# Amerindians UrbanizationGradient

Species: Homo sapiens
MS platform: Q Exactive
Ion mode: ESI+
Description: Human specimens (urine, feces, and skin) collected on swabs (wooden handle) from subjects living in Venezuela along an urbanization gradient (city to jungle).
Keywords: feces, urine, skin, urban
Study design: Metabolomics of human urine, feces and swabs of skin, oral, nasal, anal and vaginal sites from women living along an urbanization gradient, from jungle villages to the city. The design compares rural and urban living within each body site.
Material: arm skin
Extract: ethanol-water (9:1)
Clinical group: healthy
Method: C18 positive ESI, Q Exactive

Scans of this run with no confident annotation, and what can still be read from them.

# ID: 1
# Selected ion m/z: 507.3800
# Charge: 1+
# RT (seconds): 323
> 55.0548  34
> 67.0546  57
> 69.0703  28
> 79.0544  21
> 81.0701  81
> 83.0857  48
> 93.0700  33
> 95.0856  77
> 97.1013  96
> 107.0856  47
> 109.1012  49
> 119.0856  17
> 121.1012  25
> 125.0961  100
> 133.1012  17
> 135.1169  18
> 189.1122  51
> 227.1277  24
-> By mass alone: 135.1169 C10H15+, 119.0856 C9H11+, 109.1012 C8H13+, 107.0856 C8H11+, 97.1013 C7H13+, 95.0856 C7H11+, 93.0700 C7H9+, 83.0857 C6H11+, 81.0701 C6H9+, 79.0544 C6H7+, 69.0703 C5H9+, 67.0546 C5H7+, 55.0548 C4H7+. Candidate ion formulas, none certain: C29H51N2O5+ (100% of fragment height); C27H56O6P+ (100% of fragment height).

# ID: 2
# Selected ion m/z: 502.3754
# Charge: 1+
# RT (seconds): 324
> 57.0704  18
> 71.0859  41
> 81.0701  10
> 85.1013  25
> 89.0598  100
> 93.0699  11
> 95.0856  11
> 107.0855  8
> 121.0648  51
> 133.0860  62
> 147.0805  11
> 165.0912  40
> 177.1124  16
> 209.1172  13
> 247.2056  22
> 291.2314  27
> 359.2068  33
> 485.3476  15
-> Tentatively CCCCCCCCCc1ccc(OCCOCCOCCOCCOCCOCCO)cc1 or a related isomer (C27H48O7, [M+NH4]+).
Annotated peaks: m/z 485.3476 C27H49O7+ (loss of NH3) | m/z 359.2068 C18H31O7+ (loss of C9H21N) | m/z 247.2056 C17H27O+ | m/z 209.1172 C12H17O3+ | m/z 165.0912 C10H13O2+ | m/z 147.0805 C10H11O+ | m/z 121.0648 C8H9O+ | m/z 107.0855 C8H11+ | m/z 95.0856 C7H11+ | m/z 93.0699 C7H9+ | m/z 85.1013 C6H13+ | m/z 81.0701 C6H9+ | m/z 71.0859 C5H11+ | m/z 57.0704 C4H9+
Candidates for C27H48O7 [M+NH4]+, with the chance of each: CCCCCCCCCc1ccc(OCCOCCOCCOCCOCCOCCO)cc1, p=0.19 | CCCCCCC(C)(C)c1ccc(OCCOCCOCCOCCOCCOCCO)cc1, p=0.06 | CCCCCCCCCc1ccccc1OCCOCCOCCOCCOCCOCCO, p=0.03 | none of these, p=0.72

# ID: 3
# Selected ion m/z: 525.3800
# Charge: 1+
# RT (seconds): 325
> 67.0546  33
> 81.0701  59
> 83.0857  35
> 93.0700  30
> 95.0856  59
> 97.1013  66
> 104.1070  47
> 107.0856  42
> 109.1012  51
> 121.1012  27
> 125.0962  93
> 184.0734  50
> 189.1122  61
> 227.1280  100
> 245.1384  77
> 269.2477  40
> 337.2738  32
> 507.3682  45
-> Losses from the precursor: H2O to 507.3682. By mass alone: 109.1012 C8H13+, 107.0856 C8H11+, 104.1070 C5H14NO+, 97.1013 C7H13+, 95.0856 C7H11+, 93.0700 C7H9+, 83.0857 C6H11+, 81.0701 C6H9+, 67.0546 C5H7+. Commonly read as 104.1070 (choline), though other structures fit.

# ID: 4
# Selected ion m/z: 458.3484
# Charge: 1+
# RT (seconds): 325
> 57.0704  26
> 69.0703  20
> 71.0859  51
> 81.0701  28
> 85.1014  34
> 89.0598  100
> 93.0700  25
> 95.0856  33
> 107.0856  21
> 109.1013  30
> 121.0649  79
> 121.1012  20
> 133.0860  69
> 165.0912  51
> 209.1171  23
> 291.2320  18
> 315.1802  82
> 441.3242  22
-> Tentatively CCCCCCCCCc1ccc(OCCOCCOCCOCCOCCO)cc1 or a related isomer (C25H44O6, [M+NH4]+).
Annotated peaks: m/z 441.3242 C25H45O6+ (loss of NH3) | m/z 315.1802 C16H27O6+ (loss of C9H21N) | m/z 209.1171 C12H17O3+ | m/z 165.0912 C10H13O2+ | m/z 121.0649 C8H9O+ | m/z 109.1013 C8H13+ | m/z 107.0856 C8H11+ | m/z 95.0856 C7H11+ | m/z 93.0700 C7H9+ | m/z 85.1014 C6H13+ | m/z 81.0701 C6H9+ | m/z 71.0859 C5H11+ | m/z 69.0703 C5H9+ | m/z 57.0704 C4H9+
Candidates for C25H44O6 [M+NH4]+, with the chance of each: CCCCCCC(C)(C)c1ccc(OCCOCCOCCOCCOCCO)cc1, p=0.15 | CCCCCCCCCc1ccc(OCCOCCOCCOCCOCCO)cc1, p=0.12 | none of these, p=0.73

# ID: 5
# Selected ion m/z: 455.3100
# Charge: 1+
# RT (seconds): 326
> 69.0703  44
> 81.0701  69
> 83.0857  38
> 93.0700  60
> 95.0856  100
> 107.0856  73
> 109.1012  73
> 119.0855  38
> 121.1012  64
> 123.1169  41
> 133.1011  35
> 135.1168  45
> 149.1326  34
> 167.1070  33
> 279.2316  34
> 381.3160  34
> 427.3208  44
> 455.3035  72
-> By mass alone: 149.1326 C11H17+, 135.1168 C10H15+, 123.1169 C9H15+, 119.0855 C9H11+, 109.1012 C8H13+, 107.0856 C8H11+, 95.0856 C7H11+, 93.0700 C7H9+, 83.0857 C6H11+, 81.0701 C6H9+, 69.0703 C5H9+. Candidate ion formulas, none certain: C24H43N2O6+ (91% of fragment height).

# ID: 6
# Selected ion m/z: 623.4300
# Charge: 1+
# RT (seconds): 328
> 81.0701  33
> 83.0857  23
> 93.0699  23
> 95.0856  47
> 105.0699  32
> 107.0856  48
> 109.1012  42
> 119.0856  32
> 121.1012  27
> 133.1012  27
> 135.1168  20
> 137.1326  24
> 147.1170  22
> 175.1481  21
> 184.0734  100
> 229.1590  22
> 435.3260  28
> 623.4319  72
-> Candidate ion formulas, none certain: C39H59O6+ (100% of fragment height). The first would be C39H58O6 as [M+H]+. If C39H59O6+: fragments: 435.3260 C30H43O2+, 229.1590 C16H21O+, 175.1481 C13H19+, 147.1170 C11H15+, 137.1326 C10H17+, 135.1168 C10H15+, 119.0856 C9H11+, 109.1012 C8H13+, 107.0856 C8H11+, 105.0699 C8H9+, 95.0856 C7H11+, 93.0699 C7H9+, 83.0857 C6H11+, 81.0701 C6H9+.

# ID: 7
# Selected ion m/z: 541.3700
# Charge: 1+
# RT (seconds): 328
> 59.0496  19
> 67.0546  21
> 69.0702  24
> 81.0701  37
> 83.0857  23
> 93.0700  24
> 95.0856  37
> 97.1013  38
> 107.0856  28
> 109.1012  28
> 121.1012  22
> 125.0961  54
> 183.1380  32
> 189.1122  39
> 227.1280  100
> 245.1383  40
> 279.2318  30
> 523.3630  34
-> Tentative composition C30H53O8+.
Annotated peaks: m/z 523.3630 C30H51O7+ (loss of H2O) | m/z 279.2318 C18H31O2+ | m/z 245.1383 C12H21O5+ | m/z 227.1280 C12H19O4+ | m/z 189.1122 C9H17O4+ | m/z 183.1380 C11H19O2+ | m/z 109.1012 C8H13+ | m/z 107.0856 C8H11+ | m/z 97.1013 C7H13+ | m/z 95.0856 C7H11+ | m/z 93.0700 C7H9+ | m/z 83.0857 C6H11+ | m/z 81.0701 C6H9+ | m/z 69.0702 C5H9+ | m/z 67.0546 C5H7+ | m/z 59.0496 C3H7O+

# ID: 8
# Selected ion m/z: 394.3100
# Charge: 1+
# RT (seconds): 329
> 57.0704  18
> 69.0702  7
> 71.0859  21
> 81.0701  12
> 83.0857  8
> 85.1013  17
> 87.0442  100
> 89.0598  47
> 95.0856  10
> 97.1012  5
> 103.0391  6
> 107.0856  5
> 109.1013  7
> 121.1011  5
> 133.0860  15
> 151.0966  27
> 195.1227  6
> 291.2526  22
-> By mass alone: 109.1013 C8H13+, 107.0856 C8H11+, 103.0391 C4H7O3+, 97.1012 C7H13+, 95.0856 C7H11+, 89.0598 C4H9O2+, 87.0442 C4H7O2+, 85.1013 C6H13+, 83.0857 C6H11+, 81.0701 C6H9+, 71.0859 C5H11+, 69.0702 C5H9+, 57.0704 C4H9+. Commonly read as 89.0598 (polyethylene glycol unit), though other structures fit. Candidate ion formulas, none certain: C20H45NO4P+ (97% of fragment height).

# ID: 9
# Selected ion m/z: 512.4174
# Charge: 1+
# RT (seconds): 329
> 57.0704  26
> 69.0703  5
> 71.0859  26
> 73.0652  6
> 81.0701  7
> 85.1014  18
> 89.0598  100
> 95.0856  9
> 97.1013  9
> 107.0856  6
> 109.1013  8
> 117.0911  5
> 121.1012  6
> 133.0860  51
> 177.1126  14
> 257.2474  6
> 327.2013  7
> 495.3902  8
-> Tentatively Dodecylheptaglycol, CCCCCCCCCCCCOCCOCCOCCOCCOCCOCCOCCO or a related isomer (C26H54O8, [M+NH4]+).
Annotated peaks: m/z 495.3902 C26H55O8+ (loss of NH3) | m/z 327.2013 C14H31O8+ (loss of C12H27N) | m/z 257.2474 C16H33O2+ | m/z 177.1126 C8H17O4+ | m/z 117.0911 C6H13O2+ | m/z 109.1013 C8H13+ | m/z 107.0856 C8H11+ | m/z 97.1013 C7H13+ | m/z 95.0856 C7H11+ | m/z 89.0598 C4H9O2+ | m/z 85.1014 C6H13+ | m/z 81.0701 C6H9+ | m/z 73.0652 C4H9O+ | m/z 71.0859 C5H11+ | m/z 69.0703 C5H9+ | m/z 57.0704 C4H9+
Candidates for C26H54O8 [M+NH4]+, with the chance of each: Dodecylheptaglycol, CCCCCCCCCCCCOCCOCCOCCOCCOCCOCCOCCO, p=0.51 | none of these, p=0.49

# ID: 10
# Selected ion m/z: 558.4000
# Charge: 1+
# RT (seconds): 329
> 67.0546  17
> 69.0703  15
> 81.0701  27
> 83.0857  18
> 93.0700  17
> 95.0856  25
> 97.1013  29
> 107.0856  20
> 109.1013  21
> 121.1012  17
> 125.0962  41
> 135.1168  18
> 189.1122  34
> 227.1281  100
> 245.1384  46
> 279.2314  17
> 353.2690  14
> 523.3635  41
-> Tentative composition C30H56NO8+.
Annotated peaks: m/z 523.3635 C30H51O7+ (loss of H2O + NH3) | m/z 353.2690 C21H37O4+ | m/z 279.2314 C18H31O2+ | m/z 245.1384 C12H21O5+ | m/z 227.1281 C12H19O4+ | m/z 189.1122 C9H17O4+ | m/z 135.1168 C10H15+ | m/z 109.1013 C8H13+ | m/z 107.0856 C8H11+ | m/z 97.1013 C7H13+ | m/z 95.0856 C7H11+ | m/z 93.0700 C7H9+ | m/z 83.0857 C6H11+ | m/z 81.0701 C6H9+ | m/z 69.0703 C5H9+ | m/z 67.0546 C5H7+

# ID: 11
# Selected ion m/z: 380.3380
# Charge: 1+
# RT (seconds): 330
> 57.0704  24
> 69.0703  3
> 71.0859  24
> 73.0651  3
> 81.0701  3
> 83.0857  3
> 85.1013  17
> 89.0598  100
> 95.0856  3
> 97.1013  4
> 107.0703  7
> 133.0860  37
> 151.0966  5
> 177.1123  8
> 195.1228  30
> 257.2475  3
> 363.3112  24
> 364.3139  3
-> Likely 3,6,9,12-Tetraoxatetracosan-1-ol, CCCCCCCCCCCCOCCOCCOCCOCCO or a close isomer (C20H42O5, [M+NH4]+). Likely class: Organooxygen compounds.
Annotated peaks: m/z 363.3112 C20H43O5+ (loss of NH3) | m/z 195.1228 C8H19O5+ (loss of C12H27N) | m/z 151.0966 C6H15O4+ | m/z 107.0703 C4H11O3+ | m/z 85.1013 C6H13+ | m/z 71.0859 C5H11+ | m/z 57.0704 C4H9+
Candidates for C20H42O5 [M+NH4]+, with the chance of each: 3,6,9,12-Tetraoxatetracosan-1-ol, CCCCCCCCCCCCOCCOCCOCCOCCO, p=0.80 | 2-[2-[2-[2-(3-methylundecoxy)ethoxy]ethoxy]ethoxy]ethanol, CCCCCCCCC(C)CCOCCOCCOCCOCCO, p=0.06 | none of these, p=0.14

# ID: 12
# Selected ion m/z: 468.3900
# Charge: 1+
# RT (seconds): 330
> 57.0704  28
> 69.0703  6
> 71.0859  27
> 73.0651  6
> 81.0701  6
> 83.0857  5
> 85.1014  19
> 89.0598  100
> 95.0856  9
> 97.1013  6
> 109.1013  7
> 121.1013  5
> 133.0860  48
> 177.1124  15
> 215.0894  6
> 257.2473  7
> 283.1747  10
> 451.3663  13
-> Tentatively Hexaethylene glycol monododecyl ether, CCCCCCCCCCCCOCCOCCOCCOCCOCCOCCO or a related isomer (C24H50O7, [M+NH4]+).
Annotated peaks: m/z 451.3663 C24H51O7+ (loss of NH3) | m/z 283.1747 C12H27O7+ (loss of C12H27N) | m/z 257.2473 C16H33O2+ | m/z 109.1013 C8H13+ | m/z 97.1013 C7H13+ | m/z 95.0856 C7H11+ | m/z 85.1014 C6H13+ | m/z 83.0857 C6H11+ | m/z 81.0701 C6H9+ | m/z 73.0651 C4H9O+ | m/z 71.0859 C5H11+ | m/z 69.0703 C5H9+ | m/z 57.0704 C4H9+
Candidates for C24H50O7 [M+NH4]+, with the chance of each: Hexaethylene glycol monododecyl ether, CCCCCCCCCCCCOCCOCCOCCOCCOCCOCCO, p=0.55 | none of these, p=0.45

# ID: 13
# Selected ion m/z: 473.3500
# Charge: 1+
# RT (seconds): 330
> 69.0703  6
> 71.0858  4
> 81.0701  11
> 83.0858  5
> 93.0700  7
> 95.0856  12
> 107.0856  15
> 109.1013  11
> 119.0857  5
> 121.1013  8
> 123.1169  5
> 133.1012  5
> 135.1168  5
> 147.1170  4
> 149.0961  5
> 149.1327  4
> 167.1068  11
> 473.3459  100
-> By mass alone: 149.1327 C11H17+, 147.1170 C11H15+, 135.1168 C10H15+, 123.1169 C9H15+, 119.0857 C9H11+, 109.1013 C8H13+, 107.0856 C8H11+, 95.0856 C7H11+, 93.0700 C7H9+, 83.0858 C6H11+, 81.0701 C6H9+, 71.0858 C5H11+, 69.0703 C5H9+. Candidate ion formulas, none certain: C26H49O7+ (100% of fragment height).

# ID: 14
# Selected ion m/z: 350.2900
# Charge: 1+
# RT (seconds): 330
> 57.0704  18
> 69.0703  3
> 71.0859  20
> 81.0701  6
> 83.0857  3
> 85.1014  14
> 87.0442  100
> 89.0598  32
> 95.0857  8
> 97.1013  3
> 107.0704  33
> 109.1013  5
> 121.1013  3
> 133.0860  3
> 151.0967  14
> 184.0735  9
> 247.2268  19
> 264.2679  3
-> Ion C18H40NO5+, likely [M+NH4]+ of C18H36O5; structure open.
Annotated peaks: m/z 247.2268 C14H31O3+ (loss of C4H9NO2) | m/z 151.0967 C6H15O4+ (loss of C12H25NO) | m/z 109.1013 C8H13+ | m/z 107.0704 C4H11O3+ | m/z 95.0857 C7H11+ | m/z 87.0442 C4H7O2+ | m/z 85.1014 C6H13+ | m/z 81.0701 C6H9+ | m/z 71.0859 C5H11+ | m/z 57.0704 C4H9+
Candidates for C18H36O5 [M+NH4]+, with the chance of each: 4-[2-(2-decoxyethoxy)ethoxy]butanoic acid, CCCCCCCCCCOCCOCCOCCCC(=O)O, p=0.20 | none of these, p=0.80

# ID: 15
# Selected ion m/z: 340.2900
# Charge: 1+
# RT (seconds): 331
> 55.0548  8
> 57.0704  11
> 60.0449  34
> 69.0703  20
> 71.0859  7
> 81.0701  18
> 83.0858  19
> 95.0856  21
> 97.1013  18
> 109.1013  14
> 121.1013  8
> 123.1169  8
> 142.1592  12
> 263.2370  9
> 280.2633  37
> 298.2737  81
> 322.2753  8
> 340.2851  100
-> By mass alone: 123.1169 C9H15+, 109.1013 C8H13+, 97.1013 C7H13+, 95.0856 C7H11+, 83.0858 C6H11+, 81.0701 C6H9+, 71.0859 C5H11+, 69.0703 C5H9+, 60.0449 C2H6NO+, 57.0704 C4H9+, 55.0548 C4H7+.

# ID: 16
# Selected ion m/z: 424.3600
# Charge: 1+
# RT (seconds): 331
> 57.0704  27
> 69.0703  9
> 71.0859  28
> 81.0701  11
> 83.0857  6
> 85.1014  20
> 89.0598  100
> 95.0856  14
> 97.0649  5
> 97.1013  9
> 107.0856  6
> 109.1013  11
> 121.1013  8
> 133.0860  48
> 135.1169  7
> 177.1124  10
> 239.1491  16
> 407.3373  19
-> Tentatively Laureth-5, CCCCCCCCCCCCOCCOCCOCCOCCOCCO or a related isomer (C22H46O6, [M+NH4]+).
Annotated peaks: m/z 407.3373 C22H47O6+ (loss of NH3) | m/z 239.1491 C10H23O6+ (loss of C12H27N) | m/z 135.1169 C10H15+ | m/z 109.1013 C8H13+ | m/z 107.0856 C8H11+ | m/z 97.1013 C7H13+ | m/z 97.0649 C6H9O+ | m/z 95.0856 C7H11+ | m/z 85.1014 C6H13+ | m/z 83.0857 C6H11+ | m/z 81.0701 C6H9+ | m/z 71.0859 C5H11+ | m/z 69.0703 C5H9+ | m/z 57.0704 C4H9+
Candidates for C22H46O6 [M+NH4]+, with the chance of each: Laureth-5, CCCCCCCCCCCCOCCOCCOCCOCCOCCO, p=0.67 | CCCCCC(C)CCCCCOCCOCCOCCOCCOCCO, p=0.07 | CCCCCCCCC(C)CCOCCOCCOCCOCCOCCO, p=0.06 | CCCCCCC(C)CCCCOCCOCCOCCOCCOCCO, p=0.03 | none of these, p=0.17

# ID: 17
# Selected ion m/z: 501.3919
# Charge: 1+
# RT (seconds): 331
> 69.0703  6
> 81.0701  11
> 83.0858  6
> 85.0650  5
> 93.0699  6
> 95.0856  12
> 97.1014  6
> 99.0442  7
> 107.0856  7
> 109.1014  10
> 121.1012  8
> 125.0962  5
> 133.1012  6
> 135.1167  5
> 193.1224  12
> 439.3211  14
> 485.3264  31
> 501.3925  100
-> The ion is C32H53O4+. This scan alone may not settle the call.
Annotated peaks: m/z 501.3925 C32H53O4+ (precursor) | m/z 439.3211 C29H43O3+ (loss of C3H10O) | m/z 193.1224 C12H17O2+ | m/z 135.1167 C10H15+ | m/z 109.1014 C8H13+ | m/z 107.0856 C8H11+ | m/z 99.0442 C5H7O2+ | m/z 97.1014 C7H13+ | m/z 95.0856 C7H11+ | m/z 93.0699 C7H9+ | m/z 85.0650 C5H9O+ | m/z 83.0858 C6H11+ | m/z 81.0701 C6H9+ | m/z 69.0703 C5H9+

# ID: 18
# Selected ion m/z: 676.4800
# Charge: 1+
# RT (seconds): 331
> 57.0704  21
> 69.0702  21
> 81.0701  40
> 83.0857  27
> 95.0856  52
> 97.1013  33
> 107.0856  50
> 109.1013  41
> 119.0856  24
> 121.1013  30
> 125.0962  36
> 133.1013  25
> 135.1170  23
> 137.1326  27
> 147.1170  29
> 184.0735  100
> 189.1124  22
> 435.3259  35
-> By mass alone: 147.1170 C11H15+, 137.1326 C10H17+, 135.1170 C10H15+, 119.0856 C9H11+, 109.1013 C8H13+, 107.0856 C8H11+, 97.1013 C7H13+, 95.0856 C7H11+, 83.0857 C6H11+, 81.0701 C6H9+, 69.0702 C5H9+, 57.0704 C4H9+. Candidate ion formulas, none certain: C39H66NO8+ (95% of fragment height).

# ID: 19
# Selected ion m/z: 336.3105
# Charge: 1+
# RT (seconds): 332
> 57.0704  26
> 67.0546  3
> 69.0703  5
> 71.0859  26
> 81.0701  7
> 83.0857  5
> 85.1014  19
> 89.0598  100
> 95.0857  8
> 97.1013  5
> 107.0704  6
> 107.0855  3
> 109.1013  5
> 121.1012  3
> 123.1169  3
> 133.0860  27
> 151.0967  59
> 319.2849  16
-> Likely Triethylene Glycol Monododecyl Ether, CCCCCCCCCCCCOCCOCCOCCO or a close isomer (C18H38O4, [M+NH4]+). Likely class: Organooxygen compounds.
Annotated peaks: m/z 319.2849 C18H39O4+ (loss of NH3) | m/z 151.0967 C6H15O4+ (loss of C12H27N) | m/z 109.1013 C8H13+ | m/z 107.0704 C4H11O3+ | m/z 97.1013 C7H13+ | m/z 95.0857 C7H11+ | m/z 85.1014 C6H13+ | m/z 83.0857 C6H11+ | m/z 81.0701 C6H9+ | m/z 71.0859 C5H11+ | m/z 69.0703 C5H9+ | m/z 57.0704 C4H9+
Candidates for C18H38O4 [M+NH4]+, with the chance of each: Triethylene Glycol Monododecyl Ether, CCCCCCCCCCCCOCCOCCOCCO, p=0.78 | 2-[2-[2-(10-methylundecoxy)ethoxy]ethoxy]ethanol, CC(C)CCCCCCCCCOCCOCCOCCO, p=0.03 | none of these, p=0.19

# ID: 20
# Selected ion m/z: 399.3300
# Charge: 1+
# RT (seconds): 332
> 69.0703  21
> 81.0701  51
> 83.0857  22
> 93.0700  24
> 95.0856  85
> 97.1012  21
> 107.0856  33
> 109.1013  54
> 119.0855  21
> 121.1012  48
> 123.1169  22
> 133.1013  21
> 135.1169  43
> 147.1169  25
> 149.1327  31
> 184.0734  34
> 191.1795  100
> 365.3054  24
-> By mass alone: 149.1327 C11H17+, 147.1169 C11H15+, 135.1169 C10H15+, 123.1169 C9H15+, 119.0855 C9H11+, 109.1013 C8H13+, 107.0856 C8H11+, 97.1012 C7H13+, 95.0856 C7H11+, 93.0700 C7H9+, 83.0857 C6H11+, 81.0701 C6H9+, 69.0703 C5H9+.

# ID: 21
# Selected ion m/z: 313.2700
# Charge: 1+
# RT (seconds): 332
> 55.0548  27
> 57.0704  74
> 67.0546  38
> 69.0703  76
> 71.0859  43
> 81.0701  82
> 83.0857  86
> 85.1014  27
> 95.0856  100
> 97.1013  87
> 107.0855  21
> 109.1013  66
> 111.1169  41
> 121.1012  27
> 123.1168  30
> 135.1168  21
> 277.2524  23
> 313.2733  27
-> By mass alone: 111.1169 C8H15+, 109.1013 C8H13+, 107.0855 C8H11+, 97.1013 C7H13+, 95.0856 C7H11+, 85.1014 C6H13+, 83.0857 C6H11+, 81.0701 C6H9+, 71.0859 C5H11+, 69.0703 C5H9+, 67.0546 C5H7+, 57.0704 C4H9+, 55.0548 C4H7+.

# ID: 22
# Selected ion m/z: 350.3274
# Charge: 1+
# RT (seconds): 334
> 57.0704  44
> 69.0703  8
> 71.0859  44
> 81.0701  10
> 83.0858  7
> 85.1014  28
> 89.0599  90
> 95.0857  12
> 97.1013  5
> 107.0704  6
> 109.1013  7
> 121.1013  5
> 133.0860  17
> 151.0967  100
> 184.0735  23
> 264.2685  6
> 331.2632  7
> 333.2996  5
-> Tentatively 2-[2-(2-tridecoxyethoxy)ethoxy]ethanol, CCCCCCCCCCCCCOCCOCCOCCO or a related isomer (C19H40O4, [M+NH4]+).
Annotated peaks: m/z 333.2996 C19H41O4+ (loss of NH3) | m/z 264.2685 C18H34N+ (loss of CH10O4) | m/z 151.0967 C6H15O4+ (loss of C13H29N) | m/z 109.1013 C8H13+ | m/z 107.0704 C4H11O3+ | m/z 97.1013 C7H13+ | m/z 95.0857 C7H11+ | m/z 85.1014 C6H13+ | m/z 83.0858 C6H11+ | m/z 81.0701 C6H9+ | m/z 71.0859 C5H11+ | m/z 69.0703 C5H9+ | m/z 57.0704 C4H9+
Candidates for C19H40O4 [M+NH4]+, with the chance of each: 2-[2-(2-tridecoxyethoxy)ethoxy]ethanol, CCCCCCCCCCCCCOCCOCCOCCO, p=0.55 | 2-[2-[2-(11-methyldodecoxy)ethoxy]ethoxy]ethanol, CC(C)CCCCCCCCCCOCCOCCOCCO, p=0.07 | none of these, p=0.38

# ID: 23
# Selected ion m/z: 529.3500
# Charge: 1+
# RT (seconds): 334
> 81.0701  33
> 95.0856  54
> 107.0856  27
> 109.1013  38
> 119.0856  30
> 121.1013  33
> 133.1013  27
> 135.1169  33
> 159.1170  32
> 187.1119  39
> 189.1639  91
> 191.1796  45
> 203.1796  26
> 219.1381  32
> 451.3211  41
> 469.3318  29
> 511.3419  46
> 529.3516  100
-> Ion C30H50NaO6+, likely [M+Na]+ of C30H50O6; structure open. This scan alone may not settle the call.
Annotated peaks: m/z 529.3516 C30H50NaO6+ (precursor) | m/z 511.3419 C30H48NaO5+ (loss of H2O) | m/z 219.1381 C14H19O2+ | m/z 203.1796 C15H23+ | m/z 191.1796 C14H23+ | m/z 189.1639 C14H21+ | m/z 187.1119 C13H15O+ | m/z 159.1170 C12H15+ | m/z 135.1169 C10H15+ | m/z 119.0856 C9H11+ | m/z 109.1013 C8H13+ | m/z 107.0856 C8H11+ | m/z 95.0856 C7H11+ | m/z 81.0701 C6H9+

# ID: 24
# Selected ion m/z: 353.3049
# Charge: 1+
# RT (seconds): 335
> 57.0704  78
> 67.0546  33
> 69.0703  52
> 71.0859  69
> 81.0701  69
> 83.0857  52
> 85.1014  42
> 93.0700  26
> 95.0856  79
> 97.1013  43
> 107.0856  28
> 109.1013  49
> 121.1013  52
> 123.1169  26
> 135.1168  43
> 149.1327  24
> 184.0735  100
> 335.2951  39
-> Losses from the precursor: H2O to 335.2951. By mass alone: 149.1327 C11H17+, 135.1168 C10H15+, 123.1169 C9H15+, 109.1013 C8H13+, 107.0856 C8H11+, 97.1013 C7H13+, 95.0856 C7H11+, 93.0700 C7H9+, 85.1014 C6H13+, 83.0857 C6H11+, 81.0701 C6H9+, 71.0859 C5H11+, 69.0703 C5H9+, 67.0546 C5H7+, 57.0704 C4H9+.

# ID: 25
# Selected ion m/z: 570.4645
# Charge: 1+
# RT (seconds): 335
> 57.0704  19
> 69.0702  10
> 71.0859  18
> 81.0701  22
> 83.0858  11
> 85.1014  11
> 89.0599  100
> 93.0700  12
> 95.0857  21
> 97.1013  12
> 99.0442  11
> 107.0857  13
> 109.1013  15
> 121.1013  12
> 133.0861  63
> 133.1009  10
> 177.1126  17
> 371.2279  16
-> By mass alone: 109.1013 C8H13+, 107.0857 C8H11+, 97.1013 C7H13+, 95.0857 C7H11+, 93.0700 C7H9+, 89.0599 C4H9O2+, 85.1014 C6H13+, 83.0858 C6H11+, 81.0701 C6H9+, 71.0859 C5H11+, 69.0702 C5H9+, 57.0704 C4H9+. Commonly read as 89.0599 (polyethylene glycol unit), though other structures fit.
